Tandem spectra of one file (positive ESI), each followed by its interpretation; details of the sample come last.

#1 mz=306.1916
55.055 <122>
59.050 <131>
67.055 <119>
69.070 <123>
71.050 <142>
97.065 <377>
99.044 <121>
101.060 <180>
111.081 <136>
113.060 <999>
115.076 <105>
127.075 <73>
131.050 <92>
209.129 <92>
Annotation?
Candidate ion formulas, none certain: C14H28NO6+ (77% of fragment height). Assuming C14H28NO6+: main product ions: 131.050 C9H7O+, 127.075 C7H11O2+, 115.076 C6H11O2+, 113.060 C6H9O2+, 111.081 C7H11O+, 101.060 C5H9O2+, 99.044 C5H7O2+, 97.065 C6H9O+, 71.050 C4H7O+, 69.070 C5H9+, 67.055 C5H7+, 59.050 C3H7O+, 55.055 C4H7+. Retention time: 4.0 min.

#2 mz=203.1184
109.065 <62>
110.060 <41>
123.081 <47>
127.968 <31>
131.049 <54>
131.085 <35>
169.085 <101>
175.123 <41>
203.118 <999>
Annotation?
C12H15N2O+; most likely C12H14N2O as [M+H]+. No structure assigned. This scan alone may not settle the call. Retention time: 3.8 min.
Peaks:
- m/z 109.065 C7H9O+ (C5H6N2 lost)
- m/z 110.060 C6H8NO+ (C6H7N lost)
- m/z 123.081 C8H11O+ (C4H4N2 lost)
- m/z 131.049 C9H7O+ (C3H8N2 lost)
- m/z 131.085 C10H11+ (C2H4N2O lost)
- m/z 175.123 C11H15N2+ (CO lost)
- m/z 203.118 C12H15N2O+ precursor

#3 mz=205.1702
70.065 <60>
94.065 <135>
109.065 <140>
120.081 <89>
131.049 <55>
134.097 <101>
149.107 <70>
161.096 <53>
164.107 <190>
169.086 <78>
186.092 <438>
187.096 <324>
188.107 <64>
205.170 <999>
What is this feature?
Tentative composition C13H21N2+. This scan alone may not settle the call. Retention time: 3.0 min.

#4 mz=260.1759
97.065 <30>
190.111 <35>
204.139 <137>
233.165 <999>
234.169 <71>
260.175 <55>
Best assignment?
Tentative composition C15H22N3O+. This ion alone may not settle the call. Retention time: 4.2 min.
Peaks:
- m/z 204.139 C13H18NO+ (C2H4N2 lost)
- m/z 233.165 C14H21N2O+ (HCN lost)
- m/z 260.175 C15H22N3O+ precursor

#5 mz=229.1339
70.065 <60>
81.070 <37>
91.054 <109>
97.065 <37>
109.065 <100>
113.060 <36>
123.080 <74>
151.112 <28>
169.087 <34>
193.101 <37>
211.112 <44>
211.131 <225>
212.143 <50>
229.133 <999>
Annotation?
C14H17N2O+; most likely C14H16N2O as [M+H]+. No structure assigned. Retention time: 3.1 min.
Peaks:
- m/z 70.065 C4H8N+
- m/z 81.070 C6H9+
- m/z 91.054 C7H7+
- m/z 97.065 C6H9O+
- m/z 109.065 C7H9O+
- m/z 123.080 C8H11O+
- m/z 151.112 C10H15O+ (C4H2N2 lost)
- m/z 229.133 C14H17N2O+ precursor

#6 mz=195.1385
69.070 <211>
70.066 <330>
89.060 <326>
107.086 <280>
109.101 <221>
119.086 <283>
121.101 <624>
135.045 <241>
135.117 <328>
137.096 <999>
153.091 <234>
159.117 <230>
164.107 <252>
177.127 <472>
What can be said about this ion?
Mass differences fit 2 H2O to 159.117, C3H6 to 153.091, C2H4O2 to 135.117. Low-mass fragments fit 164.107 C10H14NO+, 137.096 C9H13O+, 135.117 C10H15+, 121.101 C9H13+, 119.086 C9H11+, 109.101 C8H13+, 107.086 C8H11+, 89.060 C4H9O2+, 69.070 C5H9+. Possible markers: 89.060 (polyethylene glycol unit). Retention time: 3.8 min.

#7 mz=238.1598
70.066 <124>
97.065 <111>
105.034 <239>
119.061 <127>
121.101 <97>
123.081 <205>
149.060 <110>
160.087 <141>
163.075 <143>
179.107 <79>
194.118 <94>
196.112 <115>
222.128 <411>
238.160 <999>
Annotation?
Mass differences fit C3H6 to 196.112. Retention time: 3.3 min.

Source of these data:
Species: Homo sapiens
Instrument: Q Exactive
Run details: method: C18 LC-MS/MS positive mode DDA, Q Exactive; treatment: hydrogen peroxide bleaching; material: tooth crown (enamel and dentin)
Dataset: phase 3 300 human teeth samples
Repository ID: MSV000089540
